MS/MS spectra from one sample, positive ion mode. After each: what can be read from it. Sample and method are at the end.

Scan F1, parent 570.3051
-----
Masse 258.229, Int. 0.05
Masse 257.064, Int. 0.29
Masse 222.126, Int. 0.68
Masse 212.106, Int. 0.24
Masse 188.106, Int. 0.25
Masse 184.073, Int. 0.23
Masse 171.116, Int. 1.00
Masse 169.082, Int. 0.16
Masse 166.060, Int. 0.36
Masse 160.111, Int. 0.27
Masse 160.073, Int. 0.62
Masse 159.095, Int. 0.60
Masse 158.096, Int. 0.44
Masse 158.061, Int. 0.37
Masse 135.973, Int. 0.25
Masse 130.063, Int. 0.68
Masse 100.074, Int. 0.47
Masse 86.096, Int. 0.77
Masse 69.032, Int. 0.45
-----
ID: Fragments with one fitting formula: 171.116 C13H15+, 158.096 C11H12N+, 86.096 C5H12N+. No formula scored well. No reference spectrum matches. Retention time: 321 s.

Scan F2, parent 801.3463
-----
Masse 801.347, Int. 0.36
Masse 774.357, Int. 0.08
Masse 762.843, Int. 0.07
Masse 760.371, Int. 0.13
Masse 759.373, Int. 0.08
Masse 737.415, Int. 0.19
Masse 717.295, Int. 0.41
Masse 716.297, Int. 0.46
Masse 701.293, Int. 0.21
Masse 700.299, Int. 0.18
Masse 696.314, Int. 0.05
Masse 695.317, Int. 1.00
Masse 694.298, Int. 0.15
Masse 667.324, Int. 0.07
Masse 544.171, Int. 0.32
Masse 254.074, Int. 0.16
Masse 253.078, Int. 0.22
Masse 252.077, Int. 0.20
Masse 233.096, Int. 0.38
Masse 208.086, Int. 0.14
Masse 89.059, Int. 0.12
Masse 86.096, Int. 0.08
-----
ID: Fragments with one fitting formula: 89.059 C4H9O2+, 86.096 C5H12N+. No formula scored well. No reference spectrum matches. Retention time: 321 s.

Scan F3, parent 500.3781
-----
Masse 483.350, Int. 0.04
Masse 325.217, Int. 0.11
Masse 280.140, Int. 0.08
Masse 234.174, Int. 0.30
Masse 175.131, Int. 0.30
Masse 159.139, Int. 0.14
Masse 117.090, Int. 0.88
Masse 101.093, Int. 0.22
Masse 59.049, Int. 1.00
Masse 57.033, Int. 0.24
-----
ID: Tentatively PPG (8), CC(O)COC(C)COC(C)COC(C)COC(C)COC(C)COC(C)COC(C)CO (C24H50O9, [M+NH4]+). Retention time: 324 s.
Annotated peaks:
- 57.033 = C3H5O+
- 59.049 = C3H7O+
- 117.090 = C6H13O2+
- 159.139 = C9H19O2+
- 483.350 = C24H51O9+ (NH3 lost)
Structure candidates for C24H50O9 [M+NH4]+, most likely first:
- 0.70 PPG (8), CC(O)COC(C)COC(C)COC(C)COC(C)COC(C)COC(C)COC(C)CO
- 0.06 CC(O)COC(C)COC(C)COC(C)COCC(C)OCC(C)OCC(C)OCC(C)O
- 0.24 not listed

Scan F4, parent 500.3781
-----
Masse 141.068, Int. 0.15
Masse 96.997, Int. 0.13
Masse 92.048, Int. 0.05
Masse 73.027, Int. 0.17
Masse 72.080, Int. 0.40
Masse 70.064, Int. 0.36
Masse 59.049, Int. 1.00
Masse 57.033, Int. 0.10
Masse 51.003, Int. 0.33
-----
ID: Ion formula probably C24H54NO9+. Retention time: 324 s.
Annotated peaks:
- 57.033 = C3H5O+
- 59.049 = C3H7O+

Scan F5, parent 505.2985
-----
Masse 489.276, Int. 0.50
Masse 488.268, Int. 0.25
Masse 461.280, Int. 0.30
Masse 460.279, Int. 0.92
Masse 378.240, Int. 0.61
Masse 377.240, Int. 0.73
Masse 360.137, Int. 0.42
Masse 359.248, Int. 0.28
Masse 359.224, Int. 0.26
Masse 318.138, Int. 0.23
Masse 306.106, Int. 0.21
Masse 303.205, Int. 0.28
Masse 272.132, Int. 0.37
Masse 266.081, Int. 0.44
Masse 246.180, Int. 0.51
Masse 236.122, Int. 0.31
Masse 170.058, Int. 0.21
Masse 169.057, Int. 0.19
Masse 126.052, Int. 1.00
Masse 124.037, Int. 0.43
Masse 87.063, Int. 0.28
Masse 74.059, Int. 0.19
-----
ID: Neutral losses: CH3NO to 460.279. Fragments with one fitting formula: 74.059 C3H8NO+. No formula scored well. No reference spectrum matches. Retention time: 326 s.

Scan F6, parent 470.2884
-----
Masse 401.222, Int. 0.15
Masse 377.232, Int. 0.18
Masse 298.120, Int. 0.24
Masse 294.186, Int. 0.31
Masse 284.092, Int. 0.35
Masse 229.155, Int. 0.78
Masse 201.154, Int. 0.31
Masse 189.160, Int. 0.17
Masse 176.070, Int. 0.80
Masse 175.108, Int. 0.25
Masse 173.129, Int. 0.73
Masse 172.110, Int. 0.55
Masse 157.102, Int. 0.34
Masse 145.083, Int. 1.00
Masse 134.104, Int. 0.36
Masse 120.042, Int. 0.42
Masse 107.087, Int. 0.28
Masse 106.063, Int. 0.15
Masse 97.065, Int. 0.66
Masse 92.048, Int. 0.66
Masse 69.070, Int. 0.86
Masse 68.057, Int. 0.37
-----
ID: Fragments with one fitting formula: 157.102 C12H13+, 69.070 C5H9+. No formula scored well. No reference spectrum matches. Retention time: 326 s.

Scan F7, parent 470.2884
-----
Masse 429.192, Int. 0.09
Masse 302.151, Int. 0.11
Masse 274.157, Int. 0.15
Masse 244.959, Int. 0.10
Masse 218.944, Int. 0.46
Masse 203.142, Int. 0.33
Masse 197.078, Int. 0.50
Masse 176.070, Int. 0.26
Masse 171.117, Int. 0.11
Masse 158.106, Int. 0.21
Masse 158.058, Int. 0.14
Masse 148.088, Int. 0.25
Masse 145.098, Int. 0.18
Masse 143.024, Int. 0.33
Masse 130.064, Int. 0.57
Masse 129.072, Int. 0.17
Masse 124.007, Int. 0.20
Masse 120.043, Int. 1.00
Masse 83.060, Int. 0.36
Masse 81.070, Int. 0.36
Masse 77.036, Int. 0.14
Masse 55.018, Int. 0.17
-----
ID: Fragments with one fitting formula: 171.117 C13H15+, 130.064 C9H8N+, 83.060 C4H7N2+, 81.070 C6H9+, 55.018 C3H3O+. No formula scored well. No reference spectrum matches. Retention time: 327 s.

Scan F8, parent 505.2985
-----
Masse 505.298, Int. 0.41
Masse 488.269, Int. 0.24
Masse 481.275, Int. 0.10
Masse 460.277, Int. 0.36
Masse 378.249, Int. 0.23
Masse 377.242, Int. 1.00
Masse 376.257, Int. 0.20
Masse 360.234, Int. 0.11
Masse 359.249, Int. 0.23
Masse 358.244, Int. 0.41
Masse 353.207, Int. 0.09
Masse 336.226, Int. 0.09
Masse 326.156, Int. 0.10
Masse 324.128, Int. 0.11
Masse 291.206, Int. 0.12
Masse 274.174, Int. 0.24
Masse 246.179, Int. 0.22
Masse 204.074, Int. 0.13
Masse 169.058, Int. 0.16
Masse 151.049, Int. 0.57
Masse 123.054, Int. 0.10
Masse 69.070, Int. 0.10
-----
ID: Neutral losses: CH3NO to 460.277, C5H7NO3 to 376.257. Fragments with one fitting formula: 69.070 C5H9+. No formula scored well. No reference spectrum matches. Retention time: 327 s.

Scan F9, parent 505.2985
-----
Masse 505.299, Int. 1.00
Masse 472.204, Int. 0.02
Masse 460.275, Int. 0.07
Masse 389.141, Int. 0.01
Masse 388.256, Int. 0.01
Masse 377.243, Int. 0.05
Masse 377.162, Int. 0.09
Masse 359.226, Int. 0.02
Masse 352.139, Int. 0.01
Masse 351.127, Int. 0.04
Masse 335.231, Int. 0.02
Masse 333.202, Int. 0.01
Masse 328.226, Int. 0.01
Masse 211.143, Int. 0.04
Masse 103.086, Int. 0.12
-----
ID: Neutral losses: CH3NO to 460.275. Fragments with one fitting formula: 103.086 C4H11N2O+. No formula scored well. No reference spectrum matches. Retention time: 329 s.

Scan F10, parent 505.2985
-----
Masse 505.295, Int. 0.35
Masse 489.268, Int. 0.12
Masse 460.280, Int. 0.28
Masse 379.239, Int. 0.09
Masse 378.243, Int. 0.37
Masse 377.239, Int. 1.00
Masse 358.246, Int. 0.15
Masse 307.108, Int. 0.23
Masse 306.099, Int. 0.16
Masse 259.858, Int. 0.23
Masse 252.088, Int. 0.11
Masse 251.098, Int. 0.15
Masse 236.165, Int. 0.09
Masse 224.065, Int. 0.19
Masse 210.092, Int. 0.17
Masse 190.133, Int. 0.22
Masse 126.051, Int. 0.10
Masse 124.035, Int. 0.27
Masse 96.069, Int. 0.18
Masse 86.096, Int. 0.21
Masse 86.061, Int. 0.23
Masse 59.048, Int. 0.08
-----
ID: Fragments with one fitting formula: 86.096 C5H12N+, 86.061 C4H8NO+. No formula scored well. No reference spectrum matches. Retention time: 329 s.

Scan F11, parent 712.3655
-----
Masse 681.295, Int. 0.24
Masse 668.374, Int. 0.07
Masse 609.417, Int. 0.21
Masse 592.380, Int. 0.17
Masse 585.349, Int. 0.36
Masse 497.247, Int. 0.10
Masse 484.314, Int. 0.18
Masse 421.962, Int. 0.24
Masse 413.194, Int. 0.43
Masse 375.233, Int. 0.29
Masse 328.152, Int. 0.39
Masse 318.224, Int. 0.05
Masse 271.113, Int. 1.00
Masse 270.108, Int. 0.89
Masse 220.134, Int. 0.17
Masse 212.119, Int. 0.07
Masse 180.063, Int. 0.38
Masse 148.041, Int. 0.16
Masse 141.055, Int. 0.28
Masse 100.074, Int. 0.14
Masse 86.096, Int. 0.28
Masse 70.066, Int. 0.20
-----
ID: Fragments with one fitting formula: 86.096 C5H12N+, 70.066 C4H8N+. No formula scored well. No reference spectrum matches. Retention time: 330 s.

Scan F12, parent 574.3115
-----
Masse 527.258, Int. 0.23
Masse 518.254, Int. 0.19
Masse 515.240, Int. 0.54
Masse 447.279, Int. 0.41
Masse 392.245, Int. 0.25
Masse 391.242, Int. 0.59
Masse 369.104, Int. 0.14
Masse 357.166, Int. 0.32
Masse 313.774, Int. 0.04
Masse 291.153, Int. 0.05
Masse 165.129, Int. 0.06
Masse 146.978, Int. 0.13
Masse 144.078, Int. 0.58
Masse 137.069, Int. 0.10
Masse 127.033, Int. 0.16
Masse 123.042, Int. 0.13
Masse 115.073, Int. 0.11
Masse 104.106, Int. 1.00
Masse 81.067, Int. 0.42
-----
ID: Ion formula C26H50NNaO9P+; adduct and structure open. Likely class: Glycerophospholipids. This ion alone may not settle the call. Retention time: 330 s.
Annotated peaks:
- 123.042 = C5H8NaO2+
- 144.078 = C8H11NNa+
- 357.166 = C14H30O8P+
- 391.242 = C23H36O3P+
- 515.240 = C23H41NaO9P+ (C3H9N lost)

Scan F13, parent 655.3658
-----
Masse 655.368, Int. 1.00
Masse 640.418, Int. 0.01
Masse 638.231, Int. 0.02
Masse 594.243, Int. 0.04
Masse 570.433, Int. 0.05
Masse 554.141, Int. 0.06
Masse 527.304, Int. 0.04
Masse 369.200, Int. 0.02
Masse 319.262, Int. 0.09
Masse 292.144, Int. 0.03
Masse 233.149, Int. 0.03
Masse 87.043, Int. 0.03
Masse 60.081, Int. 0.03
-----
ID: Fragments with one fitting formula: 87.043 C4H7O2+, 60.081 C3H10N+. No formula scored well. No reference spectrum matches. Retention time: 331 s.

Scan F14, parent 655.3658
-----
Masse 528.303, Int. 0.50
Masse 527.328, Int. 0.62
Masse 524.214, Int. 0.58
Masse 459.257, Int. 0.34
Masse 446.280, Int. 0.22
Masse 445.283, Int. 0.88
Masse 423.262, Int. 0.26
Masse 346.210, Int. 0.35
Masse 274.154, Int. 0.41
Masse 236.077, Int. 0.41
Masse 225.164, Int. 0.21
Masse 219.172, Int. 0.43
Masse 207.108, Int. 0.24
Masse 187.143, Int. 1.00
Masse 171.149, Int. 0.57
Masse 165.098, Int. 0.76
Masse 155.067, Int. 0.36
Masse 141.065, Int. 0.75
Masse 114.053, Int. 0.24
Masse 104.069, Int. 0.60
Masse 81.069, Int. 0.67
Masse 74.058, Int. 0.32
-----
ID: Fragments with one fitting formula: 141.065 C6H9N2O2+, 81.069 C6H9+. No formula scored well. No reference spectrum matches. Retention time: 331 s.

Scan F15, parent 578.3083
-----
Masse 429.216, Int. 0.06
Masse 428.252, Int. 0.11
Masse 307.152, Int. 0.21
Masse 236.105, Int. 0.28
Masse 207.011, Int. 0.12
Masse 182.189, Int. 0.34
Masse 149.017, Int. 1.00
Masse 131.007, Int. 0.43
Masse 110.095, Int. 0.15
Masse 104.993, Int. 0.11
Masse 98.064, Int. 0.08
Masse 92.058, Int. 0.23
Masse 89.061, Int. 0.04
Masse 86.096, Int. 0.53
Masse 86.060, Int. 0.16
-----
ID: Fragments with one fitting formula: 86.096 C5H12N+, 86.060 C4H8NO+. No formula scored well. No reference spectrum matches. Retention time: 334 s.

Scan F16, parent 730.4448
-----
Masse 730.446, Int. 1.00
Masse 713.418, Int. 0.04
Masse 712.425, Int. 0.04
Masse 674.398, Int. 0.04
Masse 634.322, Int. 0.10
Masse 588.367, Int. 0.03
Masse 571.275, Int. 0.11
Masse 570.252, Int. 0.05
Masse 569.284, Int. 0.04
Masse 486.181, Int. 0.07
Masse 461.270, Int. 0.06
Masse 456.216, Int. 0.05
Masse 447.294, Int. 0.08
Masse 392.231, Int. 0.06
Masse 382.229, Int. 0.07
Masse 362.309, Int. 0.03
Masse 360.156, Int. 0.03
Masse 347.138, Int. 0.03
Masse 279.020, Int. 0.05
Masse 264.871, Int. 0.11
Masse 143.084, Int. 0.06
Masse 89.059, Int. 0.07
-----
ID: Neutral losses: NH3 to 713.418. Fragments with one fitting formula: 89.059 C4H9O2+. No formula scored well. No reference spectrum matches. Retention time: 335 s.

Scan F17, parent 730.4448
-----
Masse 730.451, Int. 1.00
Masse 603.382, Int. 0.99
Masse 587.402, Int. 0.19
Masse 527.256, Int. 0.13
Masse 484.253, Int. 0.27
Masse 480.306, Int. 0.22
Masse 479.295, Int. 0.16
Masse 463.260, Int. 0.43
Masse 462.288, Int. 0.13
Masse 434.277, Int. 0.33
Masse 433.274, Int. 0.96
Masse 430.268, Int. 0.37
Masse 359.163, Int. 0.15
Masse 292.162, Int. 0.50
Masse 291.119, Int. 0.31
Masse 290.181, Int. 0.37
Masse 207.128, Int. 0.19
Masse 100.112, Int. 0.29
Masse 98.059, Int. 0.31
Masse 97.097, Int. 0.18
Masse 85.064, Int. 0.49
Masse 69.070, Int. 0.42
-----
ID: Fragments with one fitting formula: 100.112 C6H14N+, 69.070 C5H9+. No formula scored well. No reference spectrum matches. Retention time: 335 s.

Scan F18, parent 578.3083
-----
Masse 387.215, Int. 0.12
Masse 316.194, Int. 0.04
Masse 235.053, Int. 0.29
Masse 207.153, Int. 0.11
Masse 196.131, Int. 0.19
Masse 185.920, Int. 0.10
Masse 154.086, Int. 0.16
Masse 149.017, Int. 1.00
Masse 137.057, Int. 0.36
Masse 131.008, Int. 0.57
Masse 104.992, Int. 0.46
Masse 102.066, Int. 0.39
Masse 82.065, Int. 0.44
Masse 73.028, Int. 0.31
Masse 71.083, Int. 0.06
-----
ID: Fragments with one fitting formula: 82.065 C5H8N+, 73.028 C3H5O2+. No formula scored well. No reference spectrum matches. Retention time: 336 s.

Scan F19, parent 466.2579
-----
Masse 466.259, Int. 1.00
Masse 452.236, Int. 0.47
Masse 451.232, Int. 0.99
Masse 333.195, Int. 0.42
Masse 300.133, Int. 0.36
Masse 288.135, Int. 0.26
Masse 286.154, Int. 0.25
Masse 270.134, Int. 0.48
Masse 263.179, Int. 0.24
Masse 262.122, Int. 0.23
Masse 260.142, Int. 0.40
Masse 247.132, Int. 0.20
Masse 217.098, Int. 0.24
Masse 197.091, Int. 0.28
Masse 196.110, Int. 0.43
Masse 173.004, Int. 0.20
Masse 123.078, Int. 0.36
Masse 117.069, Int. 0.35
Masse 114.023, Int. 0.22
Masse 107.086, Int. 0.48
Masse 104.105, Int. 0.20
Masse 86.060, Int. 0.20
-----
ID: Neutral losses: C8H13NO5 to 263.179. Fragments with one fitting formula: 117.069 C9H9+, 107.086 C8H11+, 86.060 C4H8NO+. No formula scored well. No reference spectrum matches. Retention time: 336 s.

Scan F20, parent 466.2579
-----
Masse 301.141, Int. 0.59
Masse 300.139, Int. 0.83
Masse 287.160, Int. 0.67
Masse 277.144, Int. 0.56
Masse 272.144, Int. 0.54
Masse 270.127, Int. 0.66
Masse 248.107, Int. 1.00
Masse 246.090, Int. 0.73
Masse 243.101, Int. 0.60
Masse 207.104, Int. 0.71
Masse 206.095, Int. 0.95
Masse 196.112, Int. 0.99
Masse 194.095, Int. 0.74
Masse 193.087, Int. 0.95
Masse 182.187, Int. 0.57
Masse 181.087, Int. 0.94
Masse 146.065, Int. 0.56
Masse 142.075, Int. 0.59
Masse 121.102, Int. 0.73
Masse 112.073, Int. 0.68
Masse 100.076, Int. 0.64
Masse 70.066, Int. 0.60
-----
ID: Fragments with one fitting formula: 121.102 C9H13+, 100.076 C5H10NO+, 70.066 C4H8N+. No formula scored well. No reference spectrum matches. Retention time: 336 s.

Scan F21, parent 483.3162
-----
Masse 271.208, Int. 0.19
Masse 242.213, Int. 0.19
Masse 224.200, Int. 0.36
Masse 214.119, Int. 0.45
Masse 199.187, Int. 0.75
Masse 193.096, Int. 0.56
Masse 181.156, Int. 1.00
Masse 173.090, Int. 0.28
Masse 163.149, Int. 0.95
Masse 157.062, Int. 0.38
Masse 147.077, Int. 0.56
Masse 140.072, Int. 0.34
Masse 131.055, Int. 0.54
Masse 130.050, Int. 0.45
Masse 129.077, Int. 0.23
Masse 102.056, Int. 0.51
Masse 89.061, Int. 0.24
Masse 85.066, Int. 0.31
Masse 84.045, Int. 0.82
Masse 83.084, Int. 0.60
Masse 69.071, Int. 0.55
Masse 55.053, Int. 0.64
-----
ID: Fragments with one fitting formula: 163.149 C12H19+, 130.050 C5H8NO3+, 84.045 C4H6NO+, 55.053 C4H7+. No formula scored well. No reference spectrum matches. Retention time: 338 s.

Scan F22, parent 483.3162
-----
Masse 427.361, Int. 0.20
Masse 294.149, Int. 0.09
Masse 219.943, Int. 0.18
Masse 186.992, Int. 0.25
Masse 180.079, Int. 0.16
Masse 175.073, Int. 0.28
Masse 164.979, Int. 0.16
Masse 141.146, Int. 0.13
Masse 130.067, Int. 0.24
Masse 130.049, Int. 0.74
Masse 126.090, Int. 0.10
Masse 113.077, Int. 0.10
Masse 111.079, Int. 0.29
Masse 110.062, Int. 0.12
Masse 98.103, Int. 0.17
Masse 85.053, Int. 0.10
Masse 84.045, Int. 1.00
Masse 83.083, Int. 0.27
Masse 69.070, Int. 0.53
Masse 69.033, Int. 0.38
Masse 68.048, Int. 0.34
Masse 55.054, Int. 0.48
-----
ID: Fragments with one fitting formula: 84.045 C4H6NO+, 69.070 C5H9+, 55.054 C4H7+. No formula scored well. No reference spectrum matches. Retention time: 338 s.

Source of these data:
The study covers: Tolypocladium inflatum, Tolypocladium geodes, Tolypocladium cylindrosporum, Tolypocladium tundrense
MS platform: 6545 Q-TOF LC/MS
Preparation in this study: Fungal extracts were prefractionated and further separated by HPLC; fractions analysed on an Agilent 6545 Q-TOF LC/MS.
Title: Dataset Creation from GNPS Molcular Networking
